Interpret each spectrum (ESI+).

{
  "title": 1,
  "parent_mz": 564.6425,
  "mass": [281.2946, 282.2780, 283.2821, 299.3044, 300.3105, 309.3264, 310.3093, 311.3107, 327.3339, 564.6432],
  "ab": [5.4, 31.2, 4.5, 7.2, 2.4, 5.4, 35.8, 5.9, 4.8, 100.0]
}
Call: Tentative composition C39H82N+. A better scan would help confirm this. Observed at 686 s.

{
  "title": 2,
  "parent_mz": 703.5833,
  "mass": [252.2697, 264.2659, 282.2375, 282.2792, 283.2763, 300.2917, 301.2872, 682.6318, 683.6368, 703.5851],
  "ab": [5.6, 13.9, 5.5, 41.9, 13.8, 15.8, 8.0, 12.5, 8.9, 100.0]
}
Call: Likely the lipid HexCer 33:1;O2 (C39H75NO8, [M+NH4]+). Observed at 688 s.
Peaks: 252.2697 = C17H34N+; 282.2375 = C21H30+•; 282.2792 = C18H36NO+; 283.2763 = C17H35N2O+; 300.2917 = C18H38NO2+; 301.2872 = C17H37N2O2+; 703.5851 = C39H79N2O8+ (precursor)

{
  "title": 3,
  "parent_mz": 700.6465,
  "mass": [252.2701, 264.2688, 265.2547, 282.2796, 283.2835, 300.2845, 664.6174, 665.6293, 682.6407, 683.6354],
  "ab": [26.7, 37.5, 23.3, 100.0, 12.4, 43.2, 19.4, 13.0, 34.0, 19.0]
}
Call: C42H86NO6+; most likely C42H85NO6 as [M+H]+. No structure assigned. Likely class: Sphingolipids. Observed at 689 s.
Peaks: 252.2701 = C17H34N+; 264.2688 = C18H34N+; 265.2547 = C18H33O+; 282.2796 = C18H36NO+; 300.2845 = C22H36+•; 682.6407 = C42H84NO5+

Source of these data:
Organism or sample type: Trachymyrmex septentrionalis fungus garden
Acquired on: maXis
Study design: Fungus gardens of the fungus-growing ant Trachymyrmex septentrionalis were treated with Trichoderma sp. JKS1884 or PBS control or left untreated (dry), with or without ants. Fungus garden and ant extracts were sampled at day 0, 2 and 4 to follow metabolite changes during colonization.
Extract: dichloromethane:methanol 2:1
Treatment: Trichoderma sp. JKS1884
Time: day 4
Material: fungus garden
Project: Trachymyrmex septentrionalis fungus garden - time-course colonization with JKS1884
